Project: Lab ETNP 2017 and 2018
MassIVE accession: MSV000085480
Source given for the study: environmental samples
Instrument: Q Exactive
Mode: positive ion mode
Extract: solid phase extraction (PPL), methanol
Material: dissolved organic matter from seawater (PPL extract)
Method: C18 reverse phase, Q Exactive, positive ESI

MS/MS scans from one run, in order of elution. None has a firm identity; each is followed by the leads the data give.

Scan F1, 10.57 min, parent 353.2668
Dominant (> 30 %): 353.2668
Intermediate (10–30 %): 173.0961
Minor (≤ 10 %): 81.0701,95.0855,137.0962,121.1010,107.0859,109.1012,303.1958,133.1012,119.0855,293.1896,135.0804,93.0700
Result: Tentative composition C21H37O4+. A better scan would help confirm this.
Assigned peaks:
  81.0701 C6H9+
  93.0700 C7H9+
  95.0855 C7H11+
  107.0859 C8H11+
  109.1012 C8H13+
  119.0855 C9H11+
  121.1010 C9H13+
  133.1012 C10H13+
  135.0804 C9H11O+
  137.0962 C9H13O+
  173.0961 C12H13O+ (loss of C9H24O3)
  353.2668 precursor

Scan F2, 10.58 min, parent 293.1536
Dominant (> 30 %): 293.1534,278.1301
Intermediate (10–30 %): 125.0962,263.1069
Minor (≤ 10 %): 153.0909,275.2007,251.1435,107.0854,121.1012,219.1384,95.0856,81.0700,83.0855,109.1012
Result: Composition C20H21O2+; not identified further. A better scan would help confirm this.
Assigned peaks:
  81.0700 C6H9+
  83.0855 C6H11+
  95.0856 C7H11+ (loss of C13H10O2)
  107.0854 C8H11+ (loss of C12H10O2)
  109.1012 C8H13+ (loss of C12H8O2)
  121.1012 C9H13+ (loss of C11H8O2)
  125.0962 C8H13O+ (loss of C12H8O)
  153.0909 C9H13O2+ (loss of C11H8)
  251.1435 C18H19O+ (loss of C2H2O)
  263.1069 C18H15O2+ (loss of C2H6)
  278.1301 C19H18O2+•
  293.1534 precursor

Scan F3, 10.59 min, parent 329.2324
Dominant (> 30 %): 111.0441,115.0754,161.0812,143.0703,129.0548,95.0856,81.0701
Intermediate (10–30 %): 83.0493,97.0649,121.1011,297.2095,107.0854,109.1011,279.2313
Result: Likely formula C18H32O5 ([M+H]+, ion C18H33O5+).
Assigned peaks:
  81.0701 C6H9+
  83.0493 C5H7O+
  95.0856 C7H11+
  97.0649 C6H9O+
  107.0854 C8H11+
  109.1011 C8H13+
  111.0441 C6H7O2+
  115.0754 C6H11O2+
  121.1011 C9H13+
  129.0548 C6H9O3+
  143.0703 C7H11O3+ (loss of C11H22O2)
  161.0812 C7H13O4+ (loss of C11H20O)

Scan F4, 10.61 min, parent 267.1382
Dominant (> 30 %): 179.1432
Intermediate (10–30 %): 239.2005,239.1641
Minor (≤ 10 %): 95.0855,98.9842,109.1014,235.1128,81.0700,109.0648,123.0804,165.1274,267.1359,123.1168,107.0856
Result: Tentative composition C18H19O2+.

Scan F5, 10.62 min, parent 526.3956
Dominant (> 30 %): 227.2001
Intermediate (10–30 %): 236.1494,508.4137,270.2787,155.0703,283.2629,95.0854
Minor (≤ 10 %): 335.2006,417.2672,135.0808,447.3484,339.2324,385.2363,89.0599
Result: Tentative composition C26H56NO9+.
Assigned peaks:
  89.0599 C4H9O2+
  95.0854 C7H11+
  135.0808 C9H11O+
  155.0703 C8H11O3+
  227.2001 C14H27O2+
  236.1494 C10H22NO5+
  270.2787 C17H36NO+
  283.2629 C18H35O2+

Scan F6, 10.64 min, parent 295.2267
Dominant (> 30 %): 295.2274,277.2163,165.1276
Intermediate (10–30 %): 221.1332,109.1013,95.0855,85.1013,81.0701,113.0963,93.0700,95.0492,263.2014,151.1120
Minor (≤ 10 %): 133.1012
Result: Likely formula C18H30O3 ([M+H]+, ion C18H31O3+).
Chance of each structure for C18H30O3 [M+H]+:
  8-(5-hexylfuran-2-yl)octanoic acid, CCCCCCc1ccc(CCCCCCCC(=O)O)o1 0.39
  none of these 0.61
Assigned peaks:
  81.0701 C6H9+
  85.1013 C6H13+
  93.0700 C7H9+
  95.0492 C6H7O+
  95.0855 C7H11+
  109.1013 C8H13+ (loss of C10H18O3)
  113.0963 C7H13O+ (loss of C11H18O2)
  133.1012 C10H13+ (loss of C8H18O3)
  151.1120 C10H15O+ (loss of C8H16O2)
  165.1276 C11H17O+ (loss of C7H14O2)
  263.2014 C17H27O2+ (loss of CH4O)
  277.2163 C18H29O2+ (loss of H2O)
  295.2274 precursor

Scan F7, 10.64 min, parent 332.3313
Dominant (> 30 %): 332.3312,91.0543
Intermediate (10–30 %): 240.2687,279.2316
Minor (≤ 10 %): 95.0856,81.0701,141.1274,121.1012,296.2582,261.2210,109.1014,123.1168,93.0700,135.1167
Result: [M]+ of C23H42N; probably Benzyl-dimethyl-tetradecylammonium, CCCCCCCCCCCCCC[N+](C)(C)Cc1ccccc1 or a near isomer.
Chance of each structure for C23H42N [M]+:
  Benzyl-dimethyl-tetradecylammonium, CCCCCCCCCCCCCC[N+](C)(C)Cc1ccccc1 0.32
  none of these 0.68
Assigned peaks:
  81.0701 C6H9+
  91.0543 C7H7+
  93.0700 C7H9+
  95.0856 C7H11+
  109.1014 C8H13+
  121.1012 C9H13+
  123.1168 C9H15+
  135.1167 C10H15+ (loss of C13H27N)
  240.2687 C16H34N+ (loss of C7H8)
  332.3312 precursor

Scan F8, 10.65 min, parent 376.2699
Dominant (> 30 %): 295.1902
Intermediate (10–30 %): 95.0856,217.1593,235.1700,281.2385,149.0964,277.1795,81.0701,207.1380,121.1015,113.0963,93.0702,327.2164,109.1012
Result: Tentative composition C19H38NO6+.
Assigned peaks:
  81.0701 C6H9+
  93.0702 C7H9+
  95.0856 C7H11+
  109.1012 C8H13+
  113.0963 C7H13O+
  121.1015 C9H13+
  149.0964 C10H13O+
  277.1795 C17H25O3+ (loss of C2H13NO3)
  295.1902 C17H27O4+ (loss of C2H11NO2)
  327.2164 C18H31O5+ (loss of CH7NO)

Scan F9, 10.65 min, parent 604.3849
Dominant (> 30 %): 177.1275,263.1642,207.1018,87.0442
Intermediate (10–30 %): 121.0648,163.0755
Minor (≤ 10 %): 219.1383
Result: Likely Cc1cc(CCC(=O)OCCOCCOCCOC(=O)CCc2cc(C)c(O)c(C(C)(C)C)c2)cc(C(C)(C)C)c1O (C34H50O8, [M+NH4]+). Likely class: Benzene and substituted derivatives.
Chance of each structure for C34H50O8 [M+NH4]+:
  Cc1cc(CCC(=O)OCCOCCOCCOC(=O)CCc2cc(C)c(O)c(C(C)(C)C)c2)cc(C(C)(C)C)c1O 0.85
  none of these 0.15
Assigned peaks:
  87.0442 C4H7O2+
  121.0648 C8H9O+
  163.0755 C10H11O2+
  177.1275 C12H17O+ from *Cc1cc(C)c(O)c(C(C)(C)C)c1
  207.1018 C12H15O3+
  219.1383 C14H19O2+ from *C(=O)CCc1cc(C)c(O)c(C(C)(C)C)c1
  263.1642 C16H23O3+ from *CCOC(=O)CCc1cc(C)c(O)c(C(C)(C)C)c1

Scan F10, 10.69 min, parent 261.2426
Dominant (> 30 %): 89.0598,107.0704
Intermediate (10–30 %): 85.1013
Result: [M+H]+ of C15H32O3; probably 2-(2-undecoxyethoxy)ethanol, CCCCCCCCCCCOCCOCCO or a near isomer. Likely class: Organooxygen compounds.
Chance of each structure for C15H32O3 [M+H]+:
  2-(2-undecoxyethoxy)ethanol, CCCCCCCCCCCOCCOCCO 0.72
  none of these 0.28
Assigned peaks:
  85.1013 C6H13+ (loss of C9H20O3)
  107.0704 C4H11O3+ (loss of C11H22)

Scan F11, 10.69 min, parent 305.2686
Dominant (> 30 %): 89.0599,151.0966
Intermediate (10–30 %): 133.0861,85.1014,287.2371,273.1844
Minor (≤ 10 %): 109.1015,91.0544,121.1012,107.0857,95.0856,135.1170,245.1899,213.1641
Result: Tentatively 2-[2-(2-undecoxyethoxy)ethoxy]ethanol, CCCCCCCCCCCOCCOCCOCCO or a related isomer (C17H36O4, [M+H]+). Likely class: Organooxygen compounds.
Chance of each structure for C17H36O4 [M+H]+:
  2-[2-(2-undecoxyethoxy)ethoxy]ethanol, CCCCCCCCCCCOCCOCCOCCO 0.67
  2-[2-[2-(8-methyldecoxy)ethoxy]ethoxy]ethanol, CCC(C)CCCCCCCOCCOCCOCCO 0.03
  none of these 0.30
Assigned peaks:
  85.1014 C6H13+
  91.0544 C7H7+
  95.0856 C7H11+
  107.0857 C8H11+ (loss of C9H26O4)
  109.1015 C8H13+ (loss of C9H24O4)
  121.1012 C9H13+ (loss of C8H24O4)
  135.1170 C10H15+ (loss of C7H22O4)
  151.0966 C6H15O4+ (loss of C11H22)

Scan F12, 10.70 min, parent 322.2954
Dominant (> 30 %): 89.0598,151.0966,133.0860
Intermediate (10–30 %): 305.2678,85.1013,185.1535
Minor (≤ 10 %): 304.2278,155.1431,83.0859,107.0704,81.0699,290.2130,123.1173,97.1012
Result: Tentatively 2-[2-(2-undecoxyethoxy)ethoxy]ethanol, CCCCCCCCCCCOCCOCCOCCO or a related isomer (C17H36O4, [M+NH4]+). Likely class: Organooxygen compounds.
Chance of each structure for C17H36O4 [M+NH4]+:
  2-[2-(2-undecoxyethoxy)ethoxy]ethanol, CCCCCCCCCCCOCCOCCOCCO 0.68
  2-[2-[2-(9-methyldecoxy)ethoxy]ethoxy]ethanol, CC(C)CCCCCCCCOCCOCCOCCO 0.07
  none of these 0.25
Assigned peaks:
  83.0859 C6H11+
  85.1013 C6H13+
  107.0704 C4H11O3+
  151.0966 C6H15O4+ (loss of C11H25N)
  155.1431 C10H19O+ (loss of C7H21NO3)
  305.2678 C17H37O4+ (loss of NH3)

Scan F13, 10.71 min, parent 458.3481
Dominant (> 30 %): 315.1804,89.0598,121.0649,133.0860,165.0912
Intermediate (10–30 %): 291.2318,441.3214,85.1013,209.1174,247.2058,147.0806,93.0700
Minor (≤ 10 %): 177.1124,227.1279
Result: Tentatively CCCCCCCCCc1ccc(OCCOCCOCCOCCOCCO)cc1 or a related isomer (C25H44O6, [M+NH4]+). Likely class: Benzene and substituted derivatives.
Chance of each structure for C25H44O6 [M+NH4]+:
  CCCCCCC(C)(C)c1ccc(OCCOCCOCCOCCOCCO)cc1 0.28
  CCCCCCCCCc1ccc(OCCOCCOCCOCCOCCO)cc1 0.14
  none of these 0.58
Assigned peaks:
  85.1013 C6H13+
  93.0700 C7H9+
  121.0649 C8H9O+
  147.0806 C10H11O+
  165.0912 C10H13O2+
  209.1174 C12H17O3+
  227.1279 C12H19O4+
  247.2058 C17H27O+
  315.1804 C16H27O6+ (loss of C9H21N)
  441.3214 C25H45O6+ (loss of NH3)

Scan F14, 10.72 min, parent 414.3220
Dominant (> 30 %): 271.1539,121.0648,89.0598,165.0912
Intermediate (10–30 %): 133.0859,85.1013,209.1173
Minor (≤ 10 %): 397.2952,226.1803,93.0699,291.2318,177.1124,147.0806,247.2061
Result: Likely formula C23H40O5 ([M+NH4]+, ion C23H44NO5+).
Chance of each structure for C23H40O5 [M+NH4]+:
  CCCCCCC(C)(C)c1ccc(OCCOCCOCCOCCO)cc1 0.30
  none of these 0.70
Assigned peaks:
  85.1013 C6H13+
  93.0699 C7H9+
  121.0648 C8H9O+
  147.0806 C10H11O+
  165.0912 C10H13O2+
  209.1173 C12H17O3+
  226.1803 C13H24NO2+ (loss of C10H20O3)
  271.1539 C14H23O5+ (loss of C9H21N)
  397.2952 C23H41O5+ (loss of NH3)

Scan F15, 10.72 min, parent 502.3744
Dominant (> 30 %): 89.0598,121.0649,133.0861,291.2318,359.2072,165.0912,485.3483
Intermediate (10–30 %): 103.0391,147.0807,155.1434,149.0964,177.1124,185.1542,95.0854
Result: Tentatively CCCCCCCCCc1ccc(OCCOCCOCCOCCOCCOCCO)cc1 or a related isomer (C27H48O7, [M+NH4]+). Likely class: Benzene and substituted derivatives.
Chance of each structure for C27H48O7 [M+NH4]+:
  CCCCCCC(C)(C)c1ccc(OCCOCCOCCOCCOCCOCCO)cc1 0.21
  CCCCCCCCCc1ccc(OCCOCCOCCOCCOCCOCCO)cc1 0.14
  none of these 0.65
Assigned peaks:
  95.0854 C7H11+
  103.0391 C4H7O3+
  121.0649 C8H9O+
  147.0807 C10H11O+
  149.0964 C10H13O+
  155.1434 C10H19O+
  165.0912 C10H13O2+
  185.1542 C11H21O2+
  359.2072 C18H31O7+ (loss of C9H21N)
  485.3483 C27H49O7+ (loss of NH3)

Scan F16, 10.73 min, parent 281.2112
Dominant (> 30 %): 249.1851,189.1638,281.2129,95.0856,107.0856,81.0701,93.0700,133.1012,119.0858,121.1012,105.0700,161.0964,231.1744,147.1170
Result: Tentatively the lipid FA 16:3;O methyl ester (C17H28O3, [M+H]+).
Assigned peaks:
  81.0701 C6H9+
  93.0700 C7H9+ (loss of C10H20O3)
  95.0856 C7H11+ (loss of C10H18O3)
  105.0700 C8H9+ (loss of C9H20O3)
  107.0856 C8H11+ (loss of C9H18O3)
  119.0858 C9H11+ (loss of C8H18O3)
  121.1012 C9H13+ (loss of C8H16O3)
  133.1012 C10H13+ (loss of C7H16O3)
  147.1170 C11H15+ (loss of C6H14O3)
  189.1638 C14H21+ (loss of C3H8O3)
  231.1744 C16H23O+ (loss of CH6O2)
  249.1851 C16H25O2+ (loss of CH4O)
  281.2129 precursor

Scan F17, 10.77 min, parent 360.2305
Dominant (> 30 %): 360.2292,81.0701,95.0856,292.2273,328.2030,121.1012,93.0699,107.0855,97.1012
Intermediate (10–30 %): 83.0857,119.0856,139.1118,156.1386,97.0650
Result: Low-mass fragments fit 156.1386 C9H18NO+, 139.1118 C9H15O+, 121.1012 C9H13+, 119.0856 C9H11+, 107.0855 C8H11+, 97.1012 C7H13+, 97.0650 C6H9O+, 95.0856 C7H11+, 93.0699 C7H9+, 83.0857 C6H11+, 81.0701 C6H9+. Formula candidates: C18H35NO4P+ 0.13.

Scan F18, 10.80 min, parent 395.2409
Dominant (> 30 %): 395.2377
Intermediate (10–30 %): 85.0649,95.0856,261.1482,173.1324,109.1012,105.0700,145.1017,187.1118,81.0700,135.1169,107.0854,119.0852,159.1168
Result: Low-mass fragments fit 173.1324 C13H17+, 159.1168 C12H15+, 145.1017 C11H13+, 135.1169 C10H15+, 119.0852 C9H11+, 109.1012 C8H13+, 107.0854 C8H11+, 105.0700 C8H9+, 95.0856 C7H11+, 85.0649 C5H9O+, 81.0700 C6H9+. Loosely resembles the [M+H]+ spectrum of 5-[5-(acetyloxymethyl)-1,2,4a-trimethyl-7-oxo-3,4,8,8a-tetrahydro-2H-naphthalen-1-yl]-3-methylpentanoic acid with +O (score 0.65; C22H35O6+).

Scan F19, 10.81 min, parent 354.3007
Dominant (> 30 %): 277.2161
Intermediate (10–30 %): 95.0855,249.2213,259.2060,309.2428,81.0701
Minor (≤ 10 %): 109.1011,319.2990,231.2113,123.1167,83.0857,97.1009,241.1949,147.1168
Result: Tentative composition C21H40NO3+. This ion alone may not settle the call.
Assigned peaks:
  81.0701 C6H9+
  83.0857 C6H11+
  95.0855 C7H11+
  97.1009 C7H13+
  109.1011 C8H13+
  123.1167 C9H15+
  147.1168 C11H15+
  241.1949 C18H25+ (loss of C3H15NO3)
  249.2213 C17H29O+ (loss of C4H11NO2)
  259.2060 C18H27O+ (loss of C3H13NO2)
  277.2161 C18H29O2+ (loss of C3H11NO)
  309.2428 C19H33O3+ (loss of C2H7N)

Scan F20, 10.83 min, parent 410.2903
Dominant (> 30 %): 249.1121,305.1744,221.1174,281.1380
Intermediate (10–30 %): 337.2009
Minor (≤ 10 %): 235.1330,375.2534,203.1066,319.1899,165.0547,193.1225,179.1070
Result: Likely formula C23H36O5 ([M+NH4]+, ion C23H40NO5+). Much of the strong signal is not assigned to this ion.

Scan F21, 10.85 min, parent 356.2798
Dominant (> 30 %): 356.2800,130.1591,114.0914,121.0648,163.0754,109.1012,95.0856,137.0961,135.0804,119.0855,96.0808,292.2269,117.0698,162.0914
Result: Likely formula C20H37NO4 ([M+H]+, ion C20H38NO4+).
Assigned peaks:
  95.0856 C7H11+
  96.0808 C6H10N+
  109.1012 C8H13+
  114.0914 C6H12NO+
  117.0698 C9H9+
  119.0855 C9H11+
  121.0648 C8H9O+
  130.1591 C8H20N+
  135.0804 C9H11O+
  137.0961 C9H13O+
  162.0914 C10H12NO+ (loss of C10H26O3)
  163.0754 C10H11O2+ (loss of C10H27NO2)
  292.2269 C18H30NO2+ (loss of C2H8O2)
  356.2800 precursor

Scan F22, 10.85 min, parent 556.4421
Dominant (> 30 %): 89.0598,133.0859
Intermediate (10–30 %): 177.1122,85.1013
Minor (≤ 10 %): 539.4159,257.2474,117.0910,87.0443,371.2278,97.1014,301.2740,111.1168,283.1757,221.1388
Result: Tentatively Octaethylene glycol monododecyl ether, CCCCCCCCCCCCOCCOCCOCCOCCOCCOCCOCCOCCO or a related isomer (C28H58O9, [M+NH4]+). Likely class: Organooxygen compounds.
Chance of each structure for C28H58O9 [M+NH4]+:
  Octaethylene glycol monododecyl ether, CCCCCCCCCCCCOCCOCCOCCOCCOCCOCCOCCOCCO 0.58
  none of these 0.42
Assigned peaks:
  85.1013 C6H13+
  87.0443 C4H7O2+
  89.0598 C4H9O2+
  97.1014 C7H13+
  117.0910 C6H13O2+
  133.0859 C6H13O3+
  177.1122 C8H17O4+
  257.2474 C16H33O2+
  371.2278 C16H35O9+ (loss of C12H27N)
  539.4159 C28H59O9+ (loss of NH3)

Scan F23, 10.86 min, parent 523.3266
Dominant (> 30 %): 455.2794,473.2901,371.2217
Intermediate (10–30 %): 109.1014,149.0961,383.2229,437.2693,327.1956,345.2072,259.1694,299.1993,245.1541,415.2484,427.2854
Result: Likely formula C29H46O8 ([M+H]+, ion C29H47O8+).
Assigned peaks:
  109.1014 C8H13+
  149.0961 C10H13O+
  245.1541 C16H21O2+
  259.1694 C17H23O2+
  299.1993 C20H27O2+
  345.2072 C21H29O4+ (loss of C8H18O4)
  427.2854 C27H39O4+ (loss of C2H8O4)
  437.2693 C28H37O4+ (loss of CH10O4)
  455.2794 C28H39O5+ (loss of CH8O3)
  473.2901 C28H41O6+ (loss of CH6O2)

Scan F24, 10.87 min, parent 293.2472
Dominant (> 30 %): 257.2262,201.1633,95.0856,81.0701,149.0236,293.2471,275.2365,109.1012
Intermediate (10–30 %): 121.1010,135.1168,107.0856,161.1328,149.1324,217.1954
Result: Likely formula C19H32O2 ([M+H]+, ion C19H33O2+).
Assigned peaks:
  81.0701 C6H9+
  95.0856 C7H11+ (loss of C12H22O2)
  107.0856 C8H11+ (loss of C11H22O2)
  109.1012 C8H13+ (loss of C11H20O2)
  121.1010 C9H13+ (loss of C10H20O2)
  135.1168 C10H15+ (loss of C9H18O2)
  149.1324 C11H17+ (loss of C8H16O2)
  161.1328 C12H17+ (loss of C7H16O2)
  217.1954 C16H25+ (loss of C3H8O2)
  257.2262 C19H29+ (loss of 2 H2O)
  275.2365 C19H31O+ (loss of H2O)
  293.2471 precursor

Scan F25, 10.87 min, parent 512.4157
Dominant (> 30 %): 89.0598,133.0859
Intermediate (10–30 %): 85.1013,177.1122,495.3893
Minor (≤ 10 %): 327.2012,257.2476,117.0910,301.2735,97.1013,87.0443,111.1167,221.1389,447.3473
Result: [M+NH4]+ of C26H54O8; probably Dodecylheptaglycol, CCCCCCCCCCCCOCCOCCOCCOCCOCCOCCOCCO or a near isomer. Likely class: Organooxygen compounds.
Chance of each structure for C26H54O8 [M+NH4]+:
  Dodecylheptaglycol, CCCCCCCCCCCCOCCOCCOCCOCCOCCOCCOCCO 0.70
  none of these 0.30
Assigned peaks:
  85.1013 C6H13+
  89.0598 C4H9O2+
  97.1013 C7H13+
  117.0910 C6H13O2+
  133.0859 C6H13O3+
  177.1122 C8H17O4+
  257.2476 C16H33O2+
  327.2012 C14H31O8+ (loss of C12H27N)
  495.3893 C26H55O8+ (loss of NH3)

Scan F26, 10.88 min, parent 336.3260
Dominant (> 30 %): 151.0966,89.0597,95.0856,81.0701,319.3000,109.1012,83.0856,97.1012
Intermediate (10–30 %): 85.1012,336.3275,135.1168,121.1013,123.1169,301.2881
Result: Tentative composition C22H42NO+.
Assigned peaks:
  81.0701 C6H9+
  83.0856 C6H11+
  85.1012 C6H13+
  95.0856 C7H11+
  97.1012 C7H13+
  109.1012 C8H13+
  121.1013 C9H13+
  123.1169 C9H15+
  135.1168 C10H15+
  301.2881 C22H37+ (loss of H2O + NH3)
  319.3000 C22H39O+ (loss of NH3)
  336.3275 precursor

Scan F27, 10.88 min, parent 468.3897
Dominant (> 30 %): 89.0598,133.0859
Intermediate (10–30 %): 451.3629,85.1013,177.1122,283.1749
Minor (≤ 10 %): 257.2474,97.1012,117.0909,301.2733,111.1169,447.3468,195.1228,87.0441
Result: Likely formula C24H50O7 ([M+NH4]+, ion C24H54NO7+). Likely class: Organooxygen compounds.
Chance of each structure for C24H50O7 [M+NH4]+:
  Hexaethylene glycol monododecyl ether, CCCCCCCCCCCCOCCOCCOCCOCCOCCOCCO 0.38
  CCCCCCCCCCC(C)OCCOCCOCCOCCOCCOCCO (in silico) 0.05
  none of these 0.57
Assigned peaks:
  85.1013 C6H13+
  97.1012 C7H13+
  257.2474 C16H33O2+
  283.1749 C12H27O7+ (loss of C12H27N)
  451.3629 C24H51O7+ (loss of NH3)

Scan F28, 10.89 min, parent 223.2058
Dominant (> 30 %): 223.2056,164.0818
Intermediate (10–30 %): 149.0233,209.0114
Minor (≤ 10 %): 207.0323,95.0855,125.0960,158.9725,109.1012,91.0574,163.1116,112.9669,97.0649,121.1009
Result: Composition C15H27O+; not identified further. A better scan would help confirm this.

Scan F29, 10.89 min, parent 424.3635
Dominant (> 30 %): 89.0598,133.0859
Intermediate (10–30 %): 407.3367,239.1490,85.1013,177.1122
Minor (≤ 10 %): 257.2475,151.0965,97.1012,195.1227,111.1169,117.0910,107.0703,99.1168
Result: [M+NH4]+ of C22H46O6; probably Laureth-5, CCCCCCCCCCCCOCCOCCOCCOCCOCCO or a near isomer. Likely class: Organooxygen compounds.
Chance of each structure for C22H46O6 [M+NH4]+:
  Laureth-5, CCCCCCCCCCCCOCCOCCOCCOCCOCCO 0.82
  none of these 0.18
Assigned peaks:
  85.1013 C6H13+
  151.0965 C6H15O4+
  239.1490 C10H23O6+ (loss of C12H27N)
  407.3367 C22H47O6+ (loss of NH3)
